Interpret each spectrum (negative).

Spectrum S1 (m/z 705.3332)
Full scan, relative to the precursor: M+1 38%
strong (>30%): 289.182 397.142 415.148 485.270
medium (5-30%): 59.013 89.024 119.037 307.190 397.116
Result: By mass alone: 89.024 C3H5O3-, 59.013 C2H3O2-. Often a marker: 89.024 (lactate); isomers are possible. No confident formula. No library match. Retention time: 3.8 min. CE 30.

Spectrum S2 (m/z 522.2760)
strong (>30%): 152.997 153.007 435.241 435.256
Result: Best ion formula, uncertain: C24H45NO9P-. A better scan would help confirm this. Retention time: 3.8 min. CE 30.

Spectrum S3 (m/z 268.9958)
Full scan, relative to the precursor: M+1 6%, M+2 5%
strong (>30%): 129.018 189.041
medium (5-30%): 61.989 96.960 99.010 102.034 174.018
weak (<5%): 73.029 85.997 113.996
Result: Likely formula C7H10O9S ([M-H]-, ion C7H9O9S-). Retention time: 4.0 min. CE 30.
Fragment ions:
- 96.960 = HO4S- (loss of C7H8O5)
- 99.010 = C4H3O3- (loss of C3H6O6S)
- 129.018 = C5H5O4- (loss of C2H4O5S)
- 189.041 = C7H9O6- (loss of SO3)
Structure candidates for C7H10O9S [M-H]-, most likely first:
- COC1=C(OS(=O)(=O)O)C(=O)OC1C(O)CO (in silico) (0.13)
- COC1=C(OS(=O)(=O)O)C(C(O)CO)OC1=O (in silico) (0.08)
- not listed (0.79)

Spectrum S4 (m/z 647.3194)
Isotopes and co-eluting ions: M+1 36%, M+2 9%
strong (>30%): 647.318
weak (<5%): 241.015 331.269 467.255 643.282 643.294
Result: Best ion formula, uncertain: C31H52O12P-. Retention time: 3.9 min. CE 30.

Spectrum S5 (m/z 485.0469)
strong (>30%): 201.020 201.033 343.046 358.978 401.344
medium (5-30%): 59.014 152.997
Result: By mass alone: 59.014 C2H3O2-. Candidate ion formulas, none certain: C19H18O13P- (87% of fragment height); C20H18ClO12- (87% of fragment height). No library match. The spectrum may be mixed. Retention time: 4.0 min. CE 30.

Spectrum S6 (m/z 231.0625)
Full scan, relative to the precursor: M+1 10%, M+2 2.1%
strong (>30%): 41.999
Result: Candidate ion formulas, none certain: C8H11N2O6- (91% of fragment height). If right, neutral C8H12N2O6, [M-H]-. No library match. Retention time: 3.8 min. CE 30.

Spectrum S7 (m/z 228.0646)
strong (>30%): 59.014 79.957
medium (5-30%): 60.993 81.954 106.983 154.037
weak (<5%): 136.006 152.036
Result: By mass alone: 59.014 C2H3O2-. Candidate ion formulas, none certain: C5H14N3O5S- (72% of fragment height). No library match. Retention time: 3.8 min. CE 30.

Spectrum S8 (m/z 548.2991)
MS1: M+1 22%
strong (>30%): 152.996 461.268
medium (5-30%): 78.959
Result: Likely formula C26H48NO9P ([M-H]-, ion C26H47NO9P-). Class: Glycerophospholipids. Retention time: 3.8 min. CE 30.
Fragment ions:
- 78.959 = O3P-
- 152.996 = C3H6O5P-
- 461.268 = C23H42O7P- (loss of C3H5NO2)

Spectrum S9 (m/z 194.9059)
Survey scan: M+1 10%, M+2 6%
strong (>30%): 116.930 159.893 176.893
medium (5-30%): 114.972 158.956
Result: Reads as inorganic or metal-containing ion. Retention time: 3.9 min. CE 30.

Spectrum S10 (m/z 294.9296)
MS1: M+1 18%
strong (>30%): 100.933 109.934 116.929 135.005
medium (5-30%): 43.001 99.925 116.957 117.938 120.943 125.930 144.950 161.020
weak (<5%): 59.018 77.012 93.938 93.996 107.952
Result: Reads as inorganic or metal-containing ion. Retention time: 4.0 min. CE 30.

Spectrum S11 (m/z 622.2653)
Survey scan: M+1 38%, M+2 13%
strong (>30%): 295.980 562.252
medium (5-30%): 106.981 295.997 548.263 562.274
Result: Precursor loses C2H2O3 to 548.263. Candidate ion formulas, none certain: C31H44NO10S- (100% of fragment height). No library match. Retention time: 3.8 min. CE 30.

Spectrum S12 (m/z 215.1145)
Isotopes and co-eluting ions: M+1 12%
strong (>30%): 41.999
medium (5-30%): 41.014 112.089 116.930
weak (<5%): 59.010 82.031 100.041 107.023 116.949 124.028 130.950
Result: Candidate ion formulas, none certain: C8H15N4O3- (73% of fragment height). If right, neutral C8H16N4O3, [M-H]-. Assuming C8H15N4O3-: main product ions: 107.023 C5H3N2O-, 41.999 CNO-. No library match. Retention time: 4.0 min. CE 30.

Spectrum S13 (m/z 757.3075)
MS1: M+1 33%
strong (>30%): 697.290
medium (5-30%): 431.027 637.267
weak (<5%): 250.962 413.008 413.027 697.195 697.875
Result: Precursor loses C2H4O2 to 697.290. Candidate ion formulas, none certain: C39H49O15- (82% of fragment height). If right, neutral C39H50O15, [M-H]-. Assuming C39H49O15-: main product ions: 697.290 C37H45O13-, 637.267 C35H41O11-, 431.027 C19H11O12-. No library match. Retention time: 3.9 min. CE 30.

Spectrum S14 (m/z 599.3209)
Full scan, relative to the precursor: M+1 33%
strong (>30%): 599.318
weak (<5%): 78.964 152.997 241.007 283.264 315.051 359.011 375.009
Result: Probably LPI 18:0, C27H53O12P, as [M-H]-. Retention time: 3.8 min. CE 30.
Fragment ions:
- 152.997 = C3H6O5P-
- 283.264 = C18H35O2-
- 599.318 = C27H52O12P- precursor

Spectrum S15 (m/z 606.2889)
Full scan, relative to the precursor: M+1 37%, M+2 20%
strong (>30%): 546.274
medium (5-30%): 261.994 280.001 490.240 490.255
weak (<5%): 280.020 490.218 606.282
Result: Precursor loses C2H4O2 to 546.274. Candidate ion formulas, none certain: C31H44NO11- (100% of fragment height). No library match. Retention time: 3.8 min. CE 30.

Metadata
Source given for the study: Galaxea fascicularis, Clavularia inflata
Mass spectrometer: ABI Sciex 6600 TripleTOF
Study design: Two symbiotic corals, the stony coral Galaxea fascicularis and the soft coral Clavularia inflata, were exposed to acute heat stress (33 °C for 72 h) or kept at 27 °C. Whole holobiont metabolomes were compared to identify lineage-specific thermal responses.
Run details: method: HILIC, negative mode; material: whole coral holobiont; time: 72 h; treatment: control (27 °C); chromatography: HILIC; ACQUITY UPLC BEH Amide (100 x 2.1mm,1.7um)
Project: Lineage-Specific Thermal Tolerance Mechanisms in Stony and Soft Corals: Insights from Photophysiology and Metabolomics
